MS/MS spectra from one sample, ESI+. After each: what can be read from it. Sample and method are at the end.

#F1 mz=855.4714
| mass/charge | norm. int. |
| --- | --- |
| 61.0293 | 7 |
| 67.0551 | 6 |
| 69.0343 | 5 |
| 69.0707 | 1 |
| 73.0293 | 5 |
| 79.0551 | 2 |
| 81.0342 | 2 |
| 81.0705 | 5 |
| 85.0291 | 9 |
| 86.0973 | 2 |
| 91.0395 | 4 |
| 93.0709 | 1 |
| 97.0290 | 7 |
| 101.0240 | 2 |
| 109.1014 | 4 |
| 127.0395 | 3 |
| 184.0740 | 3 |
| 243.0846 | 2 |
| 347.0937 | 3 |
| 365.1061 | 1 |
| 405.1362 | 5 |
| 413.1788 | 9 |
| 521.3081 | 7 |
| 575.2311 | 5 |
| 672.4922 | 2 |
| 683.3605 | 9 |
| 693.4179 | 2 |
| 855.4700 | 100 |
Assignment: Losses from the precursor: C6H10O5 to 693.4179. By mass alone: 127.0395 C6H7O3+, 109.1014 C8H13+, 97.0290 C5H5O2+, 91.0395 C3H7O3+, 81.0705 C6H9+. Collision energy 27.5.

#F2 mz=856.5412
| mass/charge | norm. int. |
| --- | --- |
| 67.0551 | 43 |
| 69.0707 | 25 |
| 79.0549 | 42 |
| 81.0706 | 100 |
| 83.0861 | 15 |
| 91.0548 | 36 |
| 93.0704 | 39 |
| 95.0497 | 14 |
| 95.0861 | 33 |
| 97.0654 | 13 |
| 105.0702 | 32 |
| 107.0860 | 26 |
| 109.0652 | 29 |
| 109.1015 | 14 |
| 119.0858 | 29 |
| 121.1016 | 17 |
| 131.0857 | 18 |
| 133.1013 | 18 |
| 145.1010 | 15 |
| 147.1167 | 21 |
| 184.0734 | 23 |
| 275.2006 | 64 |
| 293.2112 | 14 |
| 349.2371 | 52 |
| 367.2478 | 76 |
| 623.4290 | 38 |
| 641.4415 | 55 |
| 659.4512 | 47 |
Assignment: By mass alone: 147.1167 C11H15+, 145.1010 C11H13+, 133.1013 C10H13+, 131.0857 C10H11+, 121.1016 C9H13+, 119.0858 C9H11+, 109.1015 C8H13+, 109.0652 C7H9O+, 107.0860 C8H11+, 105.0702 C8H9+, 97.0654 C6H9O+, 95.0861 C7H11+, 95.0497 C6H7O+, 93.0704 C7H9+, 91.0548 C7H7+, 83.0861 C6H11+. Commonly read as 91.0548 (benzyl or tropylium), though other structures fit. Collision energy 27.5.

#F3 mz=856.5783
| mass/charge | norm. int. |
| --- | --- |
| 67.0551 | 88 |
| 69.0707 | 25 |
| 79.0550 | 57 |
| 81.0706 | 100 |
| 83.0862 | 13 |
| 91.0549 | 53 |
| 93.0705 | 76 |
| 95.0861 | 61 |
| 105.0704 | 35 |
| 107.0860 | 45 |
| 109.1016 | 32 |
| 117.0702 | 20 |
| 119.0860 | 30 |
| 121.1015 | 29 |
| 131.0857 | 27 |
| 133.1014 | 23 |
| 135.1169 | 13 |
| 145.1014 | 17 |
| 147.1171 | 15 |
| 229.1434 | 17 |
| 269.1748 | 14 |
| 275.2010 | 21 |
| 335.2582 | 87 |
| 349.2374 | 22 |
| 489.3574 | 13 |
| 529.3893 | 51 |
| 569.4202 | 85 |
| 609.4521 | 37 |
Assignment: By mass alone: 147.1171 C11H15+, 145.1014 C11H13+, 135.1169 C10H15+, 133.1014 C10H13+, 131.0857 C10H11+, 121.1015 C9H13+, 119.0860 C9H11+, 117.0702 C9H9+, 109.1016 C8H13+, 107.0860 C8H11+, 105.0704 C8H9+, 95.0861 C7H11+, 93.0705 C7H9+, 91.0549 C7H7+, 83.0862 C6H11+. Commonly read as 91.0549 (benzyl or tropylium), though other structures fit. Collision energy 27.5.

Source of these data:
Species named by the depositors: Sagittaria trifolia
Mass spectrometer: Q Exactive
Project: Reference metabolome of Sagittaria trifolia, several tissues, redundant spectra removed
